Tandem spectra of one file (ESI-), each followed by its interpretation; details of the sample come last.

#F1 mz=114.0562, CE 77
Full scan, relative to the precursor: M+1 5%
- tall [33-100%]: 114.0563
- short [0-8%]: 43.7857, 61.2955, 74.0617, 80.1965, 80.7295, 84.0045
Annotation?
The ion is C5H8NO2-. A better scan would help confirm this. Retention time: 7.5 min.

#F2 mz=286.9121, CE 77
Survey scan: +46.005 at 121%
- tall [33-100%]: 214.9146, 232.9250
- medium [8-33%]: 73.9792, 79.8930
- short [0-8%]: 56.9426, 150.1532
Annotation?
Reads as inorganic or metal-containing ion. Estimated probability 0.65. Retention time: 7.5 min.

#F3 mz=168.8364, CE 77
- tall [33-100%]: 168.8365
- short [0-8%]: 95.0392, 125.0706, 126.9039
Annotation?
Reads as inorganic or metal-containing ion. A better scan would help confirm this. Estimated probability 0.78. Retention time: 7.5 min.

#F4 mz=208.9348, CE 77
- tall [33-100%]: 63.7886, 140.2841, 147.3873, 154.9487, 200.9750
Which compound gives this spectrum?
Ion formula probably C5H3Cl2N2OS-. A better scan would help confirm this. Much of the strong signal is not assigned to this ion. Retention time: 7.5 min.

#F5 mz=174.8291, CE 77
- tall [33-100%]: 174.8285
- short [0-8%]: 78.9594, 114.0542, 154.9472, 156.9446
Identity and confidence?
Reads as inorganic or metal-containing ion. Estimated probability 0.65. Retention time: 7.5 min.

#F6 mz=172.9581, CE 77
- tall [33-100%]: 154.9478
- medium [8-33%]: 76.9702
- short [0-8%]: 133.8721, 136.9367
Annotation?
Reads as inorganic or metal-containing ion. A better scan would help confirm this. Estimated probability 0.78. The spectrum may be mixed. Retention time: 7.5 min.

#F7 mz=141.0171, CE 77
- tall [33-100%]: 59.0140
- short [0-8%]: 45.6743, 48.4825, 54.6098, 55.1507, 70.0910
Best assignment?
Likely salt cluster ion: C4H6O4Na-. A better scan would help confirm this. Estimated probability 0.95. Retention time: 7.5 min.

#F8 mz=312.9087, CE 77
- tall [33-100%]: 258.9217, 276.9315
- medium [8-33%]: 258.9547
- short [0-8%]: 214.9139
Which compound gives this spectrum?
Likely silver adduct ion: AgC8H4N3O2S-. Estimated probability 0.55. Retention time: 7.5 min.

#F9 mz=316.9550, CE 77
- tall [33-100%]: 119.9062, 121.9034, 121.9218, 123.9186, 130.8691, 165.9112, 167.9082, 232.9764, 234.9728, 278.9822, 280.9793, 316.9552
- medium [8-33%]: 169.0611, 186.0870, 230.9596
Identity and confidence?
Reads as inorganic or metal-containing ion. Estimated probability 0.80. Retention time: 7.5 min.

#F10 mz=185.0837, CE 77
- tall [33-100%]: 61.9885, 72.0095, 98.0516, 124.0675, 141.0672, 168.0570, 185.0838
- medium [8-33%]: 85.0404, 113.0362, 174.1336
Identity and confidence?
Precursor loses NH3 to 168.0570. Retention time: 7.5 min.

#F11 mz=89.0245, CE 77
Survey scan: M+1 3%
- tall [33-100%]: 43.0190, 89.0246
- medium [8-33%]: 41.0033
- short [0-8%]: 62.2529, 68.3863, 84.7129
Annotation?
The ion is C3H5O3-. Estimated probability 1.00. Retention time: 7.5 min.
Assigned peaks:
  41.0033 C2HO-
  43.0190 C2H3O-
  89.0246 precursor

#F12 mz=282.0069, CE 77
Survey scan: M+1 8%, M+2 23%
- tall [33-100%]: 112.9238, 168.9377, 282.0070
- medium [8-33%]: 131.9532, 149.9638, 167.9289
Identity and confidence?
Reads as inorganic or metal-containing ion. Estimated probability 0.80. Retention time: 7.5 min.

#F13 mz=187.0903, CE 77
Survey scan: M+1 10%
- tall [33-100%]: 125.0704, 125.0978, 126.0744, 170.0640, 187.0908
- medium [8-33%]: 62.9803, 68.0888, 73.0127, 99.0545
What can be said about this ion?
Precursor loses NH3 to 170.0640. Retention time: 7.5 min.

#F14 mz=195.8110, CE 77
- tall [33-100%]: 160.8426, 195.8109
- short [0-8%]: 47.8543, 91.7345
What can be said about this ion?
Reads as inorganic or metal-containing ion. A better scan would help confirm this. Estimated probability 0.76. Retention time: 7.5 min.

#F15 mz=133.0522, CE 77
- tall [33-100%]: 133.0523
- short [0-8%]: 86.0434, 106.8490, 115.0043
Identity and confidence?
Ion formula probably C6H5N4-. The spectrum may be mixed. Retention time: 7.5 min.

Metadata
Source: Escherichia coli
Mass spectrometer: Thermo Orbitrap Exploris 240
This injection: dose: 4x MIC; time: 2 h; strain: clinical isolate; material: bacterial cell pellet
Dataset: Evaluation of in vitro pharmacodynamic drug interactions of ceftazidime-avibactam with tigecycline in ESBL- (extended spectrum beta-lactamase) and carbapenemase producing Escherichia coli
